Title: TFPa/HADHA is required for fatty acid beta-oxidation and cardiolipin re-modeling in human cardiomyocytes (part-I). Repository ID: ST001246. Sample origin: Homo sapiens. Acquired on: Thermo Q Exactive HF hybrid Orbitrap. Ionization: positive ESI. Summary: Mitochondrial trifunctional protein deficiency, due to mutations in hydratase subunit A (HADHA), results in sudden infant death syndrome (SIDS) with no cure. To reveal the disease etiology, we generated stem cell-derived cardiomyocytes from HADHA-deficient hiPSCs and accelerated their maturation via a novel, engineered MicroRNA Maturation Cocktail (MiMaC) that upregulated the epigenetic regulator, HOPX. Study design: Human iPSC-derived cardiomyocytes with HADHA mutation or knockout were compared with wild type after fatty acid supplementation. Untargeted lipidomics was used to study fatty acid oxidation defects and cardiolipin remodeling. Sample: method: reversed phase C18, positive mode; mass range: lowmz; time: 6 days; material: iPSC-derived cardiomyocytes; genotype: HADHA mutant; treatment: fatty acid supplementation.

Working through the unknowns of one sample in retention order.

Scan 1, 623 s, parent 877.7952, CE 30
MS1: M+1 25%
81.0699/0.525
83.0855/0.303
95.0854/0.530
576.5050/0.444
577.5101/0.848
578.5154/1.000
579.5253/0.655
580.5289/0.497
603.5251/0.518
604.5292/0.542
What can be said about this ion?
Fragments with one fitting formula: 95.0854 C7H11+, 83.0855 C6H11+, 81.0699 C6H9+. No formula scored well. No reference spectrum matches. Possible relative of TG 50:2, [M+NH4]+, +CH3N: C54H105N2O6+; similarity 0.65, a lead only.

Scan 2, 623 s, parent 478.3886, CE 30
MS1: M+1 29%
88.1121/1.000 [C5H14N+]
What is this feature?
Best ion formula, uncertain: C29H52NO4+.

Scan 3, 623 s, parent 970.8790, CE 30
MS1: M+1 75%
71.0856/0.044 [C5H11+]
88.1121/1.000
What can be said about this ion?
Best ion formula, uncertain: C62H116NO6+. Likely class: Glycerolipids.

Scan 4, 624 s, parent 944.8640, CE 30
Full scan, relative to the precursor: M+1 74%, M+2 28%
71.0856/0.042 [C5H11+]
88.1121/1.000
Identity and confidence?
Best ion formula, uncertain: C60H114NO6+.

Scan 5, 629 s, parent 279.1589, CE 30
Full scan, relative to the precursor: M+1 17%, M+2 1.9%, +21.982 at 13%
149.0233/1.000 [C8H5O3+]
205.0860/0.020
Best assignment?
Tentatively Dibutyl phthalate, CCCCOC(=O)c1ccccc1C(=O)OCCCC or a related isomer (C16H22O4, [M+H]+). Likely class: Benzene and substituted derivatives.
Candidates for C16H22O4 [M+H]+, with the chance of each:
  Dibutyl phthalate, CCCCOC(=O)c1ccccc1C(=O)OCCCC (0.44)
  Diisobutyl phthalate, CC(C)COC(=O)c1ccccc1C(=O)OCC(C)C (0.06)
  Octyl hydrogen phthalate, CCCCCCCCOC(=O)c1ccccc1C(=O)O (0.05)
  something else (0.45)

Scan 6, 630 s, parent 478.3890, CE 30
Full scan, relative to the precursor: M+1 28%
88.1121/1.000 [C5H14N+]
Best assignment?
The ion is C29H52NO4+. Likely class: Steroids and steroid derivatives. This scan alone may not settle the call.

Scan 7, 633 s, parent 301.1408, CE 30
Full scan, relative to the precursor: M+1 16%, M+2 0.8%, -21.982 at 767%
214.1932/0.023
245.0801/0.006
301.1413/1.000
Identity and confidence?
The ion is C16H22NaO4+. Another ion of the same compound would help confirm this.

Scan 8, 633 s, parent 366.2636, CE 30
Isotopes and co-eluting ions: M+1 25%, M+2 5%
71.0856/0.054 [C5H11+]
88.1121/1.000 [C5H14N+]
Best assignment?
Best ion formula, uncertain: C21H36NO4+.
